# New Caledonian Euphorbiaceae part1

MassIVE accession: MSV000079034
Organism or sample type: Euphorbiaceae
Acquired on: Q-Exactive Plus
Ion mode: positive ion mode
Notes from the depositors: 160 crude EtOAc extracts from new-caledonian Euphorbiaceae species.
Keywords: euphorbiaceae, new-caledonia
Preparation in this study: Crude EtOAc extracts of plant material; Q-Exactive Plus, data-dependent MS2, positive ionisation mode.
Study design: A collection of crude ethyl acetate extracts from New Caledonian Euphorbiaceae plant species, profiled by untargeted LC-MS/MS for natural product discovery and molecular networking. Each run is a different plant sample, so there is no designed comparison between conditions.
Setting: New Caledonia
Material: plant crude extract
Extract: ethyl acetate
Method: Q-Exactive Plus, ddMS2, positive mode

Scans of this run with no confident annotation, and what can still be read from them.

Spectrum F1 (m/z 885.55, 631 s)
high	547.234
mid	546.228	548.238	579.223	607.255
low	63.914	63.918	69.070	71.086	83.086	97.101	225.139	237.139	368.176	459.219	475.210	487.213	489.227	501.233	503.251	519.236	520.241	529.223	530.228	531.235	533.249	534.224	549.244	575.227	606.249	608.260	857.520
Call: By mass alone: 83.086 C6H11+, 69.070 C5H9+.

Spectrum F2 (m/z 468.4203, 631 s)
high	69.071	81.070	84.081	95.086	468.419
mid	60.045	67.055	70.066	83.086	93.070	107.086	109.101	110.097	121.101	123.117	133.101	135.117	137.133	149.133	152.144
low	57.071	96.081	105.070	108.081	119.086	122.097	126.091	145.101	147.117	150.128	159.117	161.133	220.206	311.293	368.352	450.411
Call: By mass alone: 152.144 C10H18N+, 149.133 C11H17+, 147.117 C11H15+, 137.133 C10H17+, 133.101 C10H13+, 123.117 C9H15+, 119.086 C9H11+, 110.097 C7H12N+, 109.101 C8H13+, 108.081 C7H10N+, 107.086 C8H11+, 105.070 C8H9+, 96.081 C6H10N+, 95.086 C7H11+, 93.070 C7H9+, 84.081 C5H10N+, 83.086 C6H11+, 81.070 C6H9+, 70.066 C4H8N+, 67.055 C5H7+, 60.045 C2H6NO+.

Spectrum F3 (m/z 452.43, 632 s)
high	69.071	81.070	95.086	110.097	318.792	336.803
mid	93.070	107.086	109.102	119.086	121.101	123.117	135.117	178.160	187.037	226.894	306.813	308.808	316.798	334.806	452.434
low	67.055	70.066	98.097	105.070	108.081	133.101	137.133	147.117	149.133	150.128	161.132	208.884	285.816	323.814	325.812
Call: By mass alone: 161.132 C12H17+, 150.128 C10H16N+, 149.133 C11H17+, 147.117 C11H15+, 137.133 C10H17+, 133.101 C10H13+, 123.117 C9H15+, 119.086 C9H11+, 110.097 C7H12N+, 109.102 C8H13+, 108.081 C7H10N+, 107.086 C8H11+, 98.097 C6H12N+, 95.086 C7H11+, 93.070 C7H9+, 81.070 C6H9+, 70.066 C4H8N+, 67.055 C5H7+.

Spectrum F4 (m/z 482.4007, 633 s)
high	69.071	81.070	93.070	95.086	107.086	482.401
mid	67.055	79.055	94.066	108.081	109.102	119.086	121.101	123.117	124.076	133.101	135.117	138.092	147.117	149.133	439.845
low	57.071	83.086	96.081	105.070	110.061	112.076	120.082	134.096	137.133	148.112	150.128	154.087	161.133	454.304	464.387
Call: By mass alone: 161.133 C12H17+, 149.133 C11H17+, 147.117 C11H15+, 138.092 C8H12NO+, 133.101 C10H13+, 124.076 C7H10NO+, 123.117 C9H15+, 119.086 C9H11+, 110.061 C6H8NO+, 109.102 C8H13+, 108.081 C7H10N+, 107.086 C8H11+, 96.081 C6H10N+, 95.086 C7H11+, 94.066 C6H8N+, 93.070 C7H9+, 81.070 C6H9+, 79.055 C6H7+, 67.055 C5H7+.

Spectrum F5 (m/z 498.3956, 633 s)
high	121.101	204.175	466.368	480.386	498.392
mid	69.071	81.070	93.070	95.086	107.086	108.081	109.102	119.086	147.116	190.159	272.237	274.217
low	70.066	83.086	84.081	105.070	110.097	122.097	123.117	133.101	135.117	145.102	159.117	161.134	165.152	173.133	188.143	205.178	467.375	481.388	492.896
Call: By mass alone: 173.133 C13H17+, 159.117 C12H15+, 133.101 C10H13+, 123.117 C9H15+, 119.086 C9H11+, 110.097 C7H12N+, 109.102 C8H13+, 108.081 C7H10N+, 107.086 C8H11+, 105.070 C8H9+, 95.086 C7H11+, 93.070 C7H9+, 84.081 C5H10N+, 81.070 C6H9+, 69.071 C5H9+.

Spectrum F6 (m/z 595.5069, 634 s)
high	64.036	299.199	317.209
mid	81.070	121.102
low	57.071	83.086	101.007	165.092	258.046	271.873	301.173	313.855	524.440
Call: By mass alone: 83.086 C6H11+, 81.070 C6H9+.

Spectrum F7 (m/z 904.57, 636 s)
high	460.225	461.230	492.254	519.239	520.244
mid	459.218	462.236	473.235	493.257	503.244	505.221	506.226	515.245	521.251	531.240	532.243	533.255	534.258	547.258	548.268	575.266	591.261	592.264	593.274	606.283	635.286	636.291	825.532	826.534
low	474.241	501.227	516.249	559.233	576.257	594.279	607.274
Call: Likely formula C55H74N4O7 ([M+H]+, ion C55H75N4O7+). Class: Tetrapyrroles and derivatives. What was isolated is the M+1 isotope of that ion. (p = 0.81)

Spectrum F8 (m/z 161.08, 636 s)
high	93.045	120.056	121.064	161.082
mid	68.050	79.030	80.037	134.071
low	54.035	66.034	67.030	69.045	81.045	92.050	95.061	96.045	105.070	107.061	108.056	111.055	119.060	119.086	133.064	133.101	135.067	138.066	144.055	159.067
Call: By mass alone: 107.061 C6H7N2+, 96.045 C5H6NO+, 95.061 C5H7N2+, 93.045 C5H5N2+, 92.050 C6H6N+, 79.030 C4H3N2+, 68.050 C4H6N+, 67.030 C3H3N2+.

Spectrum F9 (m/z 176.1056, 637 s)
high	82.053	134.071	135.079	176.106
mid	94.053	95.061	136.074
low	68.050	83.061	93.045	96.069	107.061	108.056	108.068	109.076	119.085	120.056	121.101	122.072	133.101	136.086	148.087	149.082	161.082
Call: By mass alone: 149.082 C7H9N4+, 148.087 C8H10N3+, 134.071 C7H8N3+, 122.072 C6H8N3+, 68.050 C4H6N+.

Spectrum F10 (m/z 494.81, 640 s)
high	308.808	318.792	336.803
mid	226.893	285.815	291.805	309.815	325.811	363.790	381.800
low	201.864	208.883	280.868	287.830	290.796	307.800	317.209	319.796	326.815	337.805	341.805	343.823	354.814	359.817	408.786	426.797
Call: Reads as inorganic or metal-containing ion. (p = 0.80)

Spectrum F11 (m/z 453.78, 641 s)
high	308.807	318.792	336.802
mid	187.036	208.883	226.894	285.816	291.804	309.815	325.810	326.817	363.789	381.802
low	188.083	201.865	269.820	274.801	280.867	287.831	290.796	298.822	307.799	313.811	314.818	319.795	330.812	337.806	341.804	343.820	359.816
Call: Reads as inorganic or metal-containing ion. (p = 0.80)

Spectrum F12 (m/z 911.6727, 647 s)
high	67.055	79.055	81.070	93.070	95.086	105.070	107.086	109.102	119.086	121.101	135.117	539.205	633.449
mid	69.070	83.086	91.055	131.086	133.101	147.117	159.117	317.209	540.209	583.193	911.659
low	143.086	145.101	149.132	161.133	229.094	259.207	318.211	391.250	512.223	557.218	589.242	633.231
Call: By mass alone: 161.133 C12H17+, 159.117 C12H15+, 149.132 C11H17+, 147.117 C11H15+, 145.101 C11H13+, 143.086 C11H11+, 133.101 C10H13+, 131.086 C10H11+, 119.086 C9H11+, 109.102 C8H13+, 107.086 C8H11+, 105.070 C8H9+, 95.086 C7H11+, 93.070 C7H9+, 91.055 C7H7+, 83.086 C6H11+, 81.070 C6H9+, 79.055 C6H7+, 69.070 C5H9+, 67.055 C5H7+.

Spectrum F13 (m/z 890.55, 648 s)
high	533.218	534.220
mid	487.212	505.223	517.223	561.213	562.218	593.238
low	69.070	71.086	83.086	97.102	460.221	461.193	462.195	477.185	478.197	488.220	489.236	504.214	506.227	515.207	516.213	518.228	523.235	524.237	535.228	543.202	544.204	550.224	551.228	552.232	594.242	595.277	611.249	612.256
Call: Likely formula C54H72N4O7 ([M+H]+, ion C54H73N4O7+). Class: Tetrapyrroles and derivatives. What was isolated is the M+1 isotope of that ion. (p = 0.83)

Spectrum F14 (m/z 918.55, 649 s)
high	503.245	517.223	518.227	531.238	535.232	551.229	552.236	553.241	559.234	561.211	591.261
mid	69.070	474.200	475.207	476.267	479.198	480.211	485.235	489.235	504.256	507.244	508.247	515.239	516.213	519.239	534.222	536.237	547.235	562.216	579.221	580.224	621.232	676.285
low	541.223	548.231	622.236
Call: By mass alone: 69.070 C5H9+.

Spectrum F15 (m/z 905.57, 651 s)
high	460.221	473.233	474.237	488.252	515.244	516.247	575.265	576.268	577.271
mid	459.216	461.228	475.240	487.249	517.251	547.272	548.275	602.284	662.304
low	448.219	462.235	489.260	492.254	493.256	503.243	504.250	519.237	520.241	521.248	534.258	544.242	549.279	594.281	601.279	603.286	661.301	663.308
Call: Likely formula C55H74N4O7 ([M+H]+, ion C55H75N4O7+). Class: Tetrapyrroles and derivatives. What was isolated is the M+2 isotope of that ion. (p = 0.87)
